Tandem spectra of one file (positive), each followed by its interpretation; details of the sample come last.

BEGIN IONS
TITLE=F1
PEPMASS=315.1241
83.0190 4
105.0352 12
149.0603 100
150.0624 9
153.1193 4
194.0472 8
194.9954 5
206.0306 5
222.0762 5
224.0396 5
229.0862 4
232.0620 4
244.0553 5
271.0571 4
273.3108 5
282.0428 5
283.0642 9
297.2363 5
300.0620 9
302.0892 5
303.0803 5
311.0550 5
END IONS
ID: Best ion formula, uncertain: C18H19O5+. A better scan would help confirm this. Estimated probability 0.79. Elutes at 5.0 min.

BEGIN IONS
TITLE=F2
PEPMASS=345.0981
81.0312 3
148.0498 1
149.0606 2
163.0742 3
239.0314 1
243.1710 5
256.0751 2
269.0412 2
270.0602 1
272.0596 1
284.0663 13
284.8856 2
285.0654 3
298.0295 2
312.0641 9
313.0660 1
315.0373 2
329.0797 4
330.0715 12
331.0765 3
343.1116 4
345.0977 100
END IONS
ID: Assigned ions: 163.0742 C10H11O2+, 149.0606 C9H9O2+. C18H17O7+; most likely C18H16O7 as [M+H]+. No structure assigned. Elutes at 5.0 min.

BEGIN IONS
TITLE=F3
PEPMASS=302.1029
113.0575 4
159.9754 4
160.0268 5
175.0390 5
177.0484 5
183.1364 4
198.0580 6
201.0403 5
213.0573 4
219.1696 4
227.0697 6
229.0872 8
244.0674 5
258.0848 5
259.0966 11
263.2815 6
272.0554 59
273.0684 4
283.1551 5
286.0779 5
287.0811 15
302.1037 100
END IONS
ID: Losses from the precursor: HNCO to 259.0966. C16H16NO5+; most likely C16H15NO5 as [M+H]+. No structure assigned. A better scan would help confirm this. Estimated probability 0.79. Elutes at 5.0 min.
Chance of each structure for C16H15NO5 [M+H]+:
1,5-dihydroxy-2,3-dimethoxy-10-methyl-9-acridone, COc1cc2c(c(O)c1OC)c(=O)c1cccc(O)c1n2C (0.17)
Citrusinine I, COc1cc(O)c2c(=O)c3cccc(O)c3n(C)c2c1OC (0.10)
Citpressine I, COc1cc(O)c2c(=O)c3ccc(O)c(OC)c3n(C)c2c1 (0.03)
something else (0.70)

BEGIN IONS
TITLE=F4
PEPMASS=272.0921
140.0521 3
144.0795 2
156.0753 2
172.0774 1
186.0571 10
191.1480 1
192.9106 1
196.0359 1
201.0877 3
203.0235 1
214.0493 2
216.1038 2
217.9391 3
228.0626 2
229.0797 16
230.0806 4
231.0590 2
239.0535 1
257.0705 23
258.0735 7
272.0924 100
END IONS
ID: Best ion formula, uncertain: C15H14NO4+. A better scan would help confirm this. Elutes at 5.0 min.

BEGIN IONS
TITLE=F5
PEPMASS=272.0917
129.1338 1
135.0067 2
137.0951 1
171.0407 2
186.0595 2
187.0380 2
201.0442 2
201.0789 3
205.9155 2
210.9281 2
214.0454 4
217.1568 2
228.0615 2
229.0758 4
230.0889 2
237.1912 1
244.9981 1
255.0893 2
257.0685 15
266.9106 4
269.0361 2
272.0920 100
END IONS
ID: C15H14NO4+; most likely C15H13NO4 as [M+H]+. No structure assigned. Elutes at 5.0 min.

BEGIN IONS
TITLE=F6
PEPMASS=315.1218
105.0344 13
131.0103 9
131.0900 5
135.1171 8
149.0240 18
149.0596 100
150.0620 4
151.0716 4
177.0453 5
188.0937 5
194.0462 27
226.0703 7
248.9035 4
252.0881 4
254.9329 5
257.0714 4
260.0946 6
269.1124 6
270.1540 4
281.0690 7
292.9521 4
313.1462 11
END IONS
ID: Fragments: 149.0596 C9H9O2+, 149.0240 C8H5O3+, 135.1171 C10H15+, 105.0344 C7H5O+. Best ion formula, uncertain: C18H19O5+. Estimated probability 0.60. Elutes at 5.0 min.
Chance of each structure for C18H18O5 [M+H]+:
Diethylene glycol dibenzoate, O=C(OCCOCCOC(=O)c1ccccc1)c1ccccc1 (0.43)
something else (0.57)

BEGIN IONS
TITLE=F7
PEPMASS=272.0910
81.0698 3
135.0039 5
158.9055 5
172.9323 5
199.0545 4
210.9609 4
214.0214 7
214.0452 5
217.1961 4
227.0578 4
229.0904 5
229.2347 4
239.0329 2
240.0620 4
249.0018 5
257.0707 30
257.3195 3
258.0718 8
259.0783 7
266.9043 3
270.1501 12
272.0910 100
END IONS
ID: Best ion formula, uncertain: C15H14NO4+. A better scan would help confirm this. Elutes at 5.0 min.

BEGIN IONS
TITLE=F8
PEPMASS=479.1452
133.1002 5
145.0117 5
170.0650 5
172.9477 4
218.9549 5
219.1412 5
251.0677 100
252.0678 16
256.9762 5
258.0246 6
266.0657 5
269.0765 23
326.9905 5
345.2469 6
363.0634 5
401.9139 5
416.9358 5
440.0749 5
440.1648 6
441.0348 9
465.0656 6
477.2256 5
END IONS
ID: The ion is C28H24NaO6+. A better scan would help confirm this. Estimated probability 0.97. Elutes at 5.1 min.

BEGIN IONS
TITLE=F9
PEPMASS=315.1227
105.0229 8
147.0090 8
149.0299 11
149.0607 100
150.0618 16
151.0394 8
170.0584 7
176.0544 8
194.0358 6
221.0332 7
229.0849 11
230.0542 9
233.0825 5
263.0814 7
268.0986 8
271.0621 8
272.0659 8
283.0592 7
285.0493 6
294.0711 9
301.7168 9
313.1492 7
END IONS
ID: Peaks explained: 271.0621 C15H11O5+, 233.0825 C13H13O4+, 229.0849 C14H13O3+, 151.0394 C8H7O3+, 149.0607 C9H9O2+. C18H19O5+; most likely C18H18O5 as [M+H]+. No structure assigned. Estimated probability 0.72. Elutes at 5.1 min.

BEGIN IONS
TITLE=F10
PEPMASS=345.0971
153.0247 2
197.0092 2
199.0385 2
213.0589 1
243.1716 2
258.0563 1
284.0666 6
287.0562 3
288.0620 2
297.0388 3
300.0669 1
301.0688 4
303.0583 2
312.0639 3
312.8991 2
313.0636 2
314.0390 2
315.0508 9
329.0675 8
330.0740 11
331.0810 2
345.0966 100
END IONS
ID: Losses from the precursor: C6H10O4 to 199.0385. [M+H]+ of C18H16O7; a weak lead is Cirsilineol, COc1cc(-c2cc(=O)c3c(O)c(OC)c(OC)cc3o2)ccc1O or something close to it. Estimated probability 0.51. Elutes at 5.1 min.
Chance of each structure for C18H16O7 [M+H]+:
Cirsilineol, COc1cc(-c2cc(=O)c3c(O)c(OC)c(OC)cc3o2)ccc1O (0.16)
Eupatorin, COc1ccc(-c2cc(=O)c3c(O)c(OC)c(OC)cc3o2)cc1O (0.07)
COc1cc(-c2cc(=O)c3c(O)cc(OC)c(OC)c3o2)ccc1O (0.03)
something else (0.74)

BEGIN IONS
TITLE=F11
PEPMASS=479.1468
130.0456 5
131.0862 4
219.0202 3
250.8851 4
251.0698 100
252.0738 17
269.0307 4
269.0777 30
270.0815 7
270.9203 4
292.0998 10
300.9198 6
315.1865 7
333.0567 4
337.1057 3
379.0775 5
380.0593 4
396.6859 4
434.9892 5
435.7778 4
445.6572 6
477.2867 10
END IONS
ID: The ion is C28H24NaO6+. A better scan would help confirm this. Estimated probability 0.95. Elutes at 5.2 min.

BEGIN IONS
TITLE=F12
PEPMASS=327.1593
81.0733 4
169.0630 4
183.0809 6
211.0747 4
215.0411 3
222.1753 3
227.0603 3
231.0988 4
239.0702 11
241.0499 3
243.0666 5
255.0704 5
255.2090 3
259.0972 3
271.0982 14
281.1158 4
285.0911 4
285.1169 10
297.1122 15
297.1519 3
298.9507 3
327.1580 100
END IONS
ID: Losses from the precursor: C2H6O to 281.1158, C4H8 to 271.0982, C5H8 to 259.0972. C20H23O4+; most likely C20H22O4 as [M+H]+. No structure assigned. Elutes at 5.2 min.

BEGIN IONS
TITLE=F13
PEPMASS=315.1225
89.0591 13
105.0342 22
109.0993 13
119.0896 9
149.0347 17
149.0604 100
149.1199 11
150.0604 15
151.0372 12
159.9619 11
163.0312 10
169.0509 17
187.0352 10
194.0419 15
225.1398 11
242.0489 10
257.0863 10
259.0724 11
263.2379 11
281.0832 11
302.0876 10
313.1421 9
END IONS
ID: Peaks explained: 149.0604 C9H9O2+, 105.0342 C7H5O+. [M+H]+ of C18H18O5; a weak lead is Diethylene glycol dibenzoate, O=C(OCCOCCOC(=O)c1ccccc1)c1ccccc1 or something close to it. Elutes at 5.2 min.

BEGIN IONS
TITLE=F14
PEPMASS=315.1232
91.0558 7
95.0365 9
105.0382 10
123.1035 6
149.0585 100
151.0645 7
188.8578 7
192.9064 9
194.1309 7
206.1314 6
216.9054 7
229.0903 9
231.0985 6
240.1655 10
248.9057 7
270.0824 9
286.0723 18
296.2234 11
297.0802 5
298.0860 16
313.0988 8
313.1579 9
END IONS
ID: [M+H]+ of C18H18O5; a weak lead is Diethylene glycol dibenzoate, O=C(OCCOCCOC(=O)c1ccccc1)c1ccccc1 or something close to it. A better scan would help confirm this. Estimated probability 0.54. Elutes at 5.2 min.
Chance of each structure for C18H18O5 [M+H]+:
Diethylene glycol dibenzoate, O=C(OCCOCCOC(=O)c1ccccc1)c1ccccc1 (0.31)
something else (0.69)

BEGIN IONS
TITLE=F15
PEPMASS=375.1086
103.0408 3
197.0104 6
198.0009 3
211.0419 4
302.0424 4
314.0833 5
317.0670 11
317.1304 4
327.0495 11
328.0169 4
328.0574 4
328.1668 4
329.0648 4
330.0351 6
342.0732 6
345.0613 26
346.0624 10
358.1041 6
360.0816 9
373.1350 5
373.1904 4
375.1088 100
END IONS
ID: Losses from the precursor: C2H6O to 329.0648. C19H19O8+; most likely C19H18O8 as [M+H]+. No structure assigned. Elutes at 5.2 min.

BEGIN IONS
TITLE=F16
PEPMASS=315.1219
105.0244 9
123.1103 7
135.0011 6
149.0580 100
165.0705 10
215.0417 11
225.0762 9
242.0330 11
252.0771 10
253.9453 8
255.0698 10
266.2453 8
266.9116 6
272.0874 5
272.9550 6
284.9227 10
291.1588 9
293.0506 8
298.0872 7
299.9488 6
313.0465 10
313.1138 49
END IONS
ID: Best ion formula, uncertain: C18H19O5+. A better scan would help confirm this. Estimated probability 0.77. Elutes at 5.2 min.

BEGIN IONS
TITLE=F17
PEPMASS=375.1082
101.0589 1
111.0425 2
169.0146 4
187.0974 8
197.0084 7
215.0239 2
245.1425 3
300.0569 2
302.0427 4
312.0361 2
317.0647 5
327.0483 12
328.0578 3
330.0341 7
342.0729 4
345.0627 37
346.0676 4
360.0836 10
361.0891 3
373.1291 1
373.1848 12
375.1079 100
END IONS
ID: [M+H]+ of C19H18O8; a weak lead is Gardenin D, COc1ccc(-c2cc(=O)c3c(O)c(OC)c(OC)c(OC)c3o2)cc1O or something close to it. Class: Flavonoids. Estimated probability 0.51. Elutes at 5.2 min.

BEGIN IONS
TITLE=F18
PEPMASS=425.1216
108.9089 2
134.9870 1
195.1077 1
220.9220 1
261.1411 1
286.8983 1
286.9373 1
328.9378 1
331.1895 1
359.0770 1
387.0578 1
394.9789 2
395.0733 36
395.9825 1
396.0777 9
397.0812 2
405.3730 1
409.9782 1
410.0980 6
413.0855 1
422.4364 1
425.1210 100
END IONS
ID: C21H22NaO8+; most likely C21H22O8 as [M+Na]+. No structure assigned. A better scan would help confirm this. Estimated probability 0.77. Elutes at 5.2 min.

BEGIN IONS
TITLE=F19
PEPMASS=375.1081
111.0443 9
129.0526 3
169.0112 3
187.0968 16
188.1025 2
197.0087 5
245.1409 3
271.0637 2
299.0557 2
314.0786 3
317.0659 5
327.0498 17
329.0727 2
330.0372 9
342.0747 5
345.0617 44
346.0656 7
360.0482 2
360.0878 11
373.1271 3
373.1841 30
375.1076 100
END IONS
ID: Main product ions: 345.0617 C17H13O8+, 327.0498 C17H11O7+. [M+H]+ of C19H18O8; a weak lead is Gardenin D, COc1ccc(-c2cc(=O)c3c(O)c(OC)c(OC)c(OC)c3o2)cc1O or something close to it. Class: Flavonoids. Estimated probability 0.51. Elutes at 5.2 min.

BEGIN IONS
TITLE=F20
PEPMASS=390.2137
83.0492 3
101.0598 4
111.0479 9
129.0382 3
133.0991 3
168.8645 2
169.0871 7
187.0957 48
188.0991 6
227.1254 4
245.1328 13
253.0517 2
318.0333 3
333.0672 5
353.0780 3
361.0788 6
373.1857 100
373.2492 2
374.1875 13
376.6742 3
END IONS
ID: Losses from the precursor: NH3 to 373.1857. C18H32NO8+; most likely C18H28O8 as [M+NH4]+. No structure assigned. A better scan would help confirm this. Estimated probability 0.91. Elutes at 5.2 min.

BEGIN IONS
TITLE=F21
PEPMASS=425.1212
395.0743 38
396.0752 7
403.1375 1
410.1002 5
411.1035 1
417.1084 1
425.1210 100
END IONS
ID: [M+Na]+ of C21H22O8, probably Nobiletin, COc1ccc(-c2cc(=O)c3c(OC)c(OC)c(OC)c(OC)c3o2)cc1OC. Class: Flavonoids. Estimated probability 0.71. Elutes at 5.3 min.
Chance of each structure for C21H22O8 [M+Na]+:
Nobiletin, COc1ccc(-c2cc(=O)c3c(OC)c(OC)c(OC)c(OC)c3o2)cc1OC (0.71)
something else (0.29)

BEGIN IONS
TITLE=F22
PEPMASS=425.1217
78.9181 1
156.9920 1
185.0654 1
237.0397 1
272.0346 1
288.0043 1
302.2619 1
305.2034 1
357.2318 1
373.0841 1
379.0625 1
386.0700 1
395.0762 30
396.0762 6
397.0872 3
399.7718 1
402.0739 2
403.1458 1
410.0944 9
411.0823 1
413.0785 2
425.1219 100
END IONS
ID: C21H22NaO8+; most likely C21H22O8 as [M+Na]+. No structure assigned. A better scan would help confirm this. Estimated probability 0.75. Elutes at 5.3 min.

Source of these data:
Organism: Citrus sinensis
Mass spectrometer: maXis 4G
Preparation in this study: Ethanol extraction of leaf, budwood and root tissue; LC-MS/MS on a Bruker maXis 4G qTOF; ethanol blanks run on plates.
Sample: setting: orchard grove; disease rating: 4; genotype: rootstock Swingle; extract: ethanol; strain: Valencia scion; health: Sick; material: Leaf
Dataset: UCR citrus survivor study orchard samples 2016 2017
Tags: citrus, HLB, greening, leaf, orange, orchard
